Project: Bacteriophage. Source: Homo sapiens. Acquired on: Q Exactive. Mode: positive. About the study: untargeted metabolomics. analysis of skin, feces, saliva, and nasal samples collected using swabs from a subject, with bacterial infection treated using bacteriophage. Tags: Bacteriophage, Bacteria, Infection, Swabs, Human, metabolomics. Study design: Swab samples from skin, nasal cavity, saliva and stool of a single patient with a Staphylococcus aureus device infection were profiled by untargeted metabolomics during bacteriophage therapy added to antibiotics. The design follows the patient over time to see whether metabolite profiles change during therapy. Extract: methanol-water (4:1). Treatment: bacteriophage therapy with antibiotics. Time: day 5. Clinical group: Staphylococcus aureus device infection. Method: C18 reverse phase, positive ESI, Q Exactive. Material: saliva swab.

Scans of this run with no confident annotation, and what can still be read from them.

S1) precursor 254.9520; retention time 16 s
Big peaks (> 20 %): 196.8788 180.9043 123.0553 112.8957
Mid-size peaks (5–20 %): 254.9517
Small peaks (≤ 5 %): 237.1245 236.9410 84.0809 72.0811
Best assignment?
Likely inorganic or metal-containing ion. (p = 0.80)

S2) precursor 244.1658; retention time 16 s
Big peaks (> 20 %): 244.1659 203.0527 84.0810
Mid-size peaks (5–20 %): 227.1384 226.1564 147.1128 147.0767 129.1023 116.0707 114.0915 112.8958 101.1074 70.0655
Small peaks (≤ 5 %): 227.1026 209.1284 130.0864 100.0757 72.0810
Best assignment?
Tentatively Lysylproline, NCCCCC(N)C(=O)N1CCCC1C(=O)O or a related isomer (C11H21N3O3, [M+H]+). Likely class: Carboxylic acids and derivatives. (p = 0.65).
Possible structures for C11H21N3O3 [M+H]+ (probability): Lysylproline, NCCCCC(N)C(=O)N1CCCC1C(=O)O: 65%; something else: 35%
Annotated peaks: 244.1659 C11H22N3O3+ precursor; 227.1384 C11H19N2O3+ (loss of NH3); 209.1284 C11H17N2O2+ (loss of H2O + NH3); 147.1128 C6H15N2O2+ (loss of C5H7NO); 147.0767 C5H11N2O3+ (loss of C6H11N); 130.0864 C6H12NO2+ (loss of C5H10N2O); 129.1023 C6H13N2O+ (loss of C5H9NO2); 116.0707 C5H10NO2+ (loss of C6H12N2O); 114.0915 C6H12NO+ (loss of C5H10N2O2); 101.1074 C5H13N2+ (loss of C6H9NO3); 84.0810 C5H10N+ (loss of C6H12N2O3); 72.0810 C4H10N+ (loss of C7H12N2O3); 70.0655 C4H8N+ (loss of C7H14N2O3)

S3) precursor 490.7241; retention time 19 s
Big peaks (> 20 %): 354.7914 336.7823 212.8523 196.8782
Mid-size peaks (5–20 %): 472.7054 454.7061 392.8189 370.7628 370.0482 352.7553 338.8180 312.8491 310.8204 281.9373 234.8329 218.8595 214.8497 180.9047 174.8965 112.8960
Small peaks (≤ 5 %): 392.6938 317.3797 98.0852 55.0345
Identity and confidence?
Likely inorganic or metal-containing ion. (p = 0.65)

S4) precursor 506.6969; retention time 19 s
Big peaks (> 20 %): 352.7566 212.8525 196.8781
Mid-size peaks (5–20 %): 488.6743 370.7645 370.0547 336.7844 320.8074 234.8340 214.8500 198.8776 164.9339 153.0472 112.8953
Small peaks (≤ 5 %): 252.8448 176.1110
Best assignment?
Likely inorganic or metal-containing ion. (p = 0.80)

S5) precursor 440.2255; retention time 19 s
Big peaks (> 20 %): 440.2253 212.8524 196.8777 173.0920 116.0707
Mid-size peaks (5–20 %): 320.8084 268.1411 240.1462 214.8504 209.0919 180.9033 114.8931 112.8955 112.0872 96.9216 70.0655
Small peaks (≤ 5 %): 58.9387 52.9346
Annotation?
Ion formula probably C18H30N7O6+. (p = 0.55).
Annotated peaks: 440.2253 C18H30N7O6+ precursor; 268.1411 C11H18N5O3+ (loss of C7H12N2O3); 240.1462 C10H18N5O2+; 209.0919 C10H13N2O3+; 173.0920 C7H13N2O3+; 116.0707 C5H10NO2+; 112.0872 C5H10N3+; 70.0655 C4H8N+

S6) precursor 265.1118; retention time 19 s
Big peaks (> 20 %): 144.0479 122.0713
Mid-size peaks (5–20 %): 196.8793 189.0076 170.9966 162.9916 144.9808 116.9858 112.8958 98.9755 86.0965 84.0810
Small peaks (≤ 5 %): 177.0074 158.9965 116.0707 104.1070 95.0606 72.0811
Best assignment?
Ion formula C12H17N4OS+; adduct and structure open. Likely class: Diazines. A better scan would help confirm this. (p = 0.98).
Annotated peaks: 144.0479 C6H10NOS+ (loss of C6H7N3); 122.0713 C6H8N3+ (loss of C6H9NOS); 86.0965 C5H12N+ (loss of C7H5N3OS); 84.0810 C5H10N+ (loss of C7H7N3OS)

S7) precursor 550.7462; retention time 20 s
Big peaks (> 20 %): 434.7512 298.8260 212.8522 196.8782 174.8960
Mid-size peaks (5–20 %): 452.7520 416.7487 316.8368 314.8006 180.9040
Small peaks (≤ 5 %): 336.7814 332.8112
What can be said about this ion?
Likely inorganic or metal-containing ion. (p = 0.80)

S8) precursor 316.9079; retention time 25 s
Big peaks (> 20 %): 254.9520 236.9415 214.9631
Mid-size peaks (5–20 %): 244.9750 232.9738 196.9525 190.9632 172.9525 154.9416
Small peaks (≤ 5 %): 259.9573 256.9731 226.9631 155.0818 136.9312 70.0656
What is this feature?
Likely inorganic or metal-containing ion. (p = 0.80)

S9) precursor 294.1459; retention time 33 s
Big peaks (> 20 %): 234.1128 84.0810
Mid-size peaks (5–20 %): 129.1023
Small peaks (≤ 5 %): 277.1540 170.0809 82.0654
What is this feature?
Formula candidates: C14H20N3O4+ (score 0.19, explains 90%). Small ions: 129.1023 C6H13N2O+, 84.0810 C5H10N+.

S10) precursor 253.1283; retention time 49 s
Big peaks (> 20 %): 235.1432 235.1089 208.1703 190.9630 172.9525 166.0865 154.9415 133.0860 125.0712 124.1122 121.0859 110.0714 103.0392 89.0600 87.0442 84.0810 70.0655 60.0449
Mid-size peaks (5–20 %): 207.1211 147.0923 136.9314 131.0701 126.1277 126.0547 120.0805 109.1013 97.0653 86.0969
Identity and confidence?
Losses from the precursor: C5H8O4 to 121.0859. Small ions: 147.0923 C9H11N2+, 133.0860 C6H13O3+, 131.0701 C6H11O3+, 126.1277 C8H16N+, 125.0712 C6H9N2O+, 124.1122 C8H14N+, 121.0859 C5H13O3+, 120.0805 C8H10N+, 110.0714 C5H8N3+, 103.0392 C4H7O3+, 89.0600 C4H9O2+, 87.0442 C4H7O2+, 86.0969 C5H12N+, 84.0810 C5H10N+, 70.0655 C4H8N+, 60.0449 C2H6NO+.

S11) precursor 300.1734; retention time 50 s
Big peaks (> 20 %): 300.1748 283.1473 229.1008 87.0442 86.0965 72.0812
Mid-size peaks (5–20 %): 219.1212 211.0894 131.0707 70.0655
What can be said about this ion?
Formula candidates: C14H26N3O2S+ (score 0.84, explains 94%). The first would be C14H25N3O2S as [M+H]+. Under C14H26N3O2S+: peaks explained: 283.1473 C14H23N2O2S+, 229.1008 C10H17N2O2S+, 211.0894 C10H15N2OS+, 87.0442 C4H7O2+, 86.0965 C5H12N+, 72.0812 C4H10N+, 70.0655 C4H8N+. Losses from the precursor: NH3 to 283.1473.

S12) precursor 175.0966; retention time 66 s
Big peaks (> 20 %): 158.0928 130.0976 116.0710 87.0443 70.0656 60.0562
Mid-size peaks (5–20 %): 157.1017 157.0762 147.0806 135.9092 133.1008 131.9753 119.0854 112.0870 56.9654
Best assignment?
Small ions: 130.0976 C5H12N3O+, 116.0710 C5H10NO2+, 112.0870 C5H10N3+, 87.0443 C4H7O2+, 70.0656 C4H8N+.

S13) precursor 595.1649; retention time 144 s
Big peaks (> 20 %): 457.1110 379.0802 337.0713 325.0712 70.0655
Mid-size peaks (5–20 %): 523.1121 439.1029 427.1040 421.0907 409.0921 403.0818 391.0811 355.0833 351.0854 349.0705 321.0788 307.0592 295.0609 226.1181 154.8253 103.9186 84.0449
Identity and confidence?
Small ions: 84.0449 C4H6NO+, 70.0655 C4H8N+.

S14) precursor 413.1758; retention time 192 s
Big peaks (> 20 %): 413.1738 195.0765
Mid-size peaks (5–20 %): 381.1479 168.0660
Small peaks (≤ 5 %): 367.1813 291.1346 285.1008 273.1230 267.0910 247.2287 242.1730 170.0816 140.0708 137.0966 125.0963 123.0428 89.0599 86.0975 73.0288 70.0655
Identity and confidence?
Small ions: 168.0660 C8H10NO3+, 89.0599 C4H9O2+, 70.0655 C4H8N+.

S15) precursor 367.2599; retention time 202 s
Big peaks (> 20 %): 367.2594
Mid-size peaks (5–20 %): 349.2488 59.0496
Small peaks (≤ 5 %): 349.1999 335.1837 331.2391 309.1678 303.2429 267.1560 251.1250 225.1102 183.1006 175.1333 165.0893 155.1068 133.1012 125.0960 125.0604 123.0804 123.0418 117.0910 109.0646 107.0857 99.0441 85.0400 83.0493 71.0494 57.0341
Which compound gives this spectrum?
Ion formula probably C20H35N2O4+. (p = 0.77).
Possible structures for C20H34N2O4 [M+H]+ (probability): CCCCCCC1CCC2(NC(=O)NC2=O)C1CCCCCCC(=O)O: 32%; something else: 68%
Annotated peaks: 367.2594 C20H35N2O4+ precursor; 349.2488 C20H33N2O3+ (loss of H2O); 331.2391 C20H31N2O2+ (loss of 2 H2O); 303.2429 C19H31N2O+ (loss of CH2O2 + H2O); 175.1333 C9H19O3+ (loss of C11H16N2O); 155.1068 C9H15O2+; 133.1012 C10H13+; 125.0960 C8H13O+; 125.0604 C7H9O2+; 123.0804 C8H11O+; 117.0910 C6H13O2+; 109.0646 C7H9O+; 107.0857 C8H11+; 99.0441 C5H7O2+; 85.0400 C3H5N2O+; 83.0493 C5H7O+; 71.0494 C4H7O+; 59.0496 C3H7O+; 57.0341 C3H5O+

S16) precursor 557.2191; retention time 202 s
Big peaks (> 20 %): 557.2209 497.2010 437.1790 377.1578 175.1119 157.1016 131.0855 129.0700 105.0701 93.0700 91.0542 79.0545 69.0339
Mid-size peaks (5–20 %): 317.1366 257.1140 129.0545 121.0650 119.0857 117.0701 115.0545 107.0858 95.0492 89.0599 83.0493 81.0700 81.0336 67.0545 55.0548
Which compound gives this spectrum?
Formula candidates: C24H38NaO13+ (score 0.24, explains 100%). Small ions: 157.1016 C12H13+, 131.0855 C10H11+, 129.0700 C10H9+, 129.0545 C6H9O3+, 121.0650 C8H9O+, 119.0857 C9H11+, 117.0701 C9H9+, 115.0545 C9H7+, 107.0858 C8H11+, 105.0701 C8H9+, 95.0492 C6H7O+, 93.0700 C7H9+, 91.0542 C7H7+, 89.0599 C4H9O2+, 83.0493 C5H7O+, 81.0700 C6H9+, 81.0336 C5H5O+, 79.0545 C6H7+, 69.0339 C4H5O+, 67.0545 C5H7+, 55.0548 C4H7+.

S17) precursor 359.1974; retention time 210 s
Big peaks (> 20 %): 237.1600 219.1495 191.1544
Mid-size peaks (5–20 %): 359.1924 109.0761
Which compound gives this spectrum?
Formula candidates: C20H27N2O4+ (score 0.43, explains 100%). Small ions: 109.0761 C6H9N2+.

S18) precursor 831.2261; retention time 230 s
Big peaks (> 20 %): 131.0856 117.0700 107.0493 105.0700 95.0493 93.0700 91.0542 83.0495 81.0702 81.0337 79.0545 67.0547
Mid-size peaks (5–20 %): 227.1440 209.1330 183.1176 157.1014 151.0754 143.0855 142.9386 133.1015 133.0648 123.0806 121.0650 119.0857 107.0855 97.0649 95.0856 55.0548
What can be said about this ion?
Small ions: 157.1014 C12H13+, 143.0855 C11H11+, 133.1015 C10H13+, 131.0856 C10H11+, 123.0806 C8H11O+, 121.0650 C8H9O+, 119.0857 C9H11+, 117.0700 C9H9+, 107.0855 C8H11+, 107.0493 C7H7O+, 105.0700 C8H9+, 97.0649 C6H9O+, 95.0856 C7H11+, 95.0493 C6H7O+, 93.0700 C7H9+, 91.0542 C7H7+, 83.0495 C5H7O+, 81.0702 C6H9+, 81.0337 C5H5O+, 79.0545 C6H7+, 67.0547 C5H7+, 55.0548 C4H7+.

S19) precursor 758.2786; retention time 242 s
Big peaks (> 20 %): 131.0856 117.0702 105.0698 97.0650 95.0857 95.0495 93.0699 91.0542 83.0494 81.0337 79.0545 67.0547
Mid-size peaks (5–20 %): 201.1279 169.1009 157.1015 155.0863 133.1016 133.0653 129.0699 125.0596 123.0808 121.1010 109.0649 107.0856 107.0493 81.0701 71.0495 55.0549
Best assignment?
Formula candidates: C34H49NO16P+ (score 0.14, explains 100%). Small ions: 169.1009 C13H13+, 157.1015 C12H13+, 155.0863 C12H11+, 133.1016 C10H13+, 131.0856 C10H11+, 129.0699 C10H9+, 125.0596 C7H9O2+, 123.0808 C8H11O+, 121.1010 C9H13+, 117.0702 C9H9+, 109.0649 C7H9O+, 107.0856 C8H11+, 107.0493 C7H7O+, 105.0698 C8H9+, 97.0650 C6H9O+, 95.0857 C7H11+, 95.0495 C6H7O+, 93.0699 C7H9+, 91.0542 C7H7+, 83.0494 C5H7O+, 81.0701 C6H9+, 81.0337 C5H5O+, 79.0545 C6H7+, 71.0495 C4H7O+, 67.0547 C5H7+, 55.0549 C4H7+.
